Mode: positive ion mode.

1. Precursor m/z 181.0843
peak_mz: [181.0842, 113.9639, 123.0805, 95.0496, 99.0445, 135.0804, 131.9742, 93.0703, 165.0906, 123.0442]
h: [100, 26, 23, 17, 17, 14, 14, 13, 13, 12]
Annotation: Best ion formula, uncertain: C8H14NaO3+. The call may need more than this one scan. Estimated probability 0.71. Retention time: 68 s.

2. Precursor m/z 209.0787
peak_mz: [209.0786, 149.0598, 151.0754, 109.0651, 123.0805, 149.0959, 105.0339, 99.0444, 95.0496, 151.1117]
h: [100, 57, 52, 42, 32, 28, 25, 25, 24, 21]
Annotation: Low-mass fragments fit 109.0651 C7H9O+, 99.0444 C5H7O2+, 95.0496 C6H7O+. Formula: undetermined. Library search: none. Retention time: 69 s.

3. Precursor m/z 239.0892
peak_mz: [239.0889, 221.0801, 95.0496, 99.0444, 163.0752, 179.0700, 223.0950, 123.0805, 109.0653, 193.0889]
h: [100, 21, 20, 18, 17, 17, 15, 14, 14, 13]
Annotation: Precursor loses H2O to 221.0801. The ion is C10H16NaO5+. Another ion of the same compound would help confirm this. Estimated probability 0.98. Retention time: 69 s.

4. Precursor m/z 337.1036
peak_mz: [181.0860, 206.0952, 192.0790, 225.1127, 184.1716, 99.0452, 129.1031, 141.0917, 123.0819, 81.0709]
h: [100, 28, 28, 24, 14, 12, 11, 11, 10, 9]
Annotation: Low-mass fragments fit 141.0917 C8H13O2+, 129.1031 C6H13N2O+. Formula: undetermined. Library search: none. Retention time: 69 s.

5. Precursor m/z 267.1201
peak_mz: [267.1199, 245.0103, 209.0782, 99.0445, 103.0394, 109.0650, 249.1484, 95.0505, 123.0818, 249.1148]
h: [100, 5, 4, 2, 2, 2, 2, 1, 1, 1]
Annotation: Best ion formula, uncertain: C12H20NaO5+. This scan alone may not settle the call. Retention time: 70 s.

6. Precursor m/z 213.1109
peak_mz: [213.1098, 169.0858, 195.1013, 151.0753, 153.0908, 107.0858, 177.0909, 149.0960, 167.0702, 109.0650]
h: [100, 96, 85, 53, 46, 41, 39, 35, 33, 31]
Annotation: Precursor loses H2O to 195.1013, 2 H2O to 177.0909, C2H6O to 167.0702. Low-mass fragments fit 109.0650 C7H9O+, 107.0858 C8H11+. Tentative formulas, best first: C11H17O4+ (score 0.89, explains 100%). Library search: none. Retention time: 71 s.

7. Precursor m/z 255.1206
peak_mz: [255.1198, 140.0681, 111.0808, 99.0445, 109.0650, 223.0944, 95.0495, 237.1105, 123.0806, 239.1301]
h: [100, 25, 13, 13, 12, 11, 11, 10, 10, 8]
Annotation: Precursor loses H2O to 237.1105, CH4O to 223.0944. Best ion formula, uncertain: C11H20NaO5+. The call may need more than this one scan. Retention time: 71 s.

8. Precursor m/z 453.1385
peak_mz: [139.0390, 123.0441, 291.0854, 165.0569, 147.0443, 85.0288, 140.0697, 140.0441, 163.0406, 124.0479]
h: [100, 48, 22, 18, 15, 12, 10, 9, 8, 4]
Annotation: Precursor loses C6H10O5 to 291.0854. [M+H]+ of C21H24O11; a weak lead is Catechin 7-O-glucopyranoside, OCC1OC(Oc2cc(O)c3c(c2)OC(c2ccc(O)c(O)c2)C(O)C3)C(O)C(O)C1O or something close to it. Class: Flavonoids. Estimated probability 0.50. Retention time: 73 s.
Chance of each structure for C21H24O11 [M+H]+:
- Catechin 7-O-glucopyranoside, OCC1OC(Oc2cc(O)c3c(c2)OC(c2ccc(O)c(O)c2)C(O)C3)C(O)C(O)C1O (0.50)
- Catechin-5-O-glucoside, OCC1OC(Oc2cc(O)cc3c2CC(O)C(c2ccc(O)c(O)c2)O3)C(O)C(O)C1O (0.17)
- Catechin 4'-O-glucopyranoside, OCC1OC(Oc2ccc(C3Oc4cc(O)cc(O)c4CC3O)cc2O)C(O)C(O)C1O (0.07)
- Catechin 3'-glucoside, OCC1OC(Oc2cc(C3Oc4cc(O)cc(O)c4CC3O)ccc2O)C(O)C(O)C1O (0.05)
- something else (0.21)

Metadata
Source given for the study: drinking fountain
MS platform: Q Exactive
Preparation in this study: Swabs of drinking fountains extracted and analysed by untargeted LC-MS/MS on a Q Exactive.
Material: drinking fountain swab
Setting: public drinking fountain
Dataset: Wide MS Course Human Habitat Group 5
Tags: Metabolomics, Meta-metabolimcs
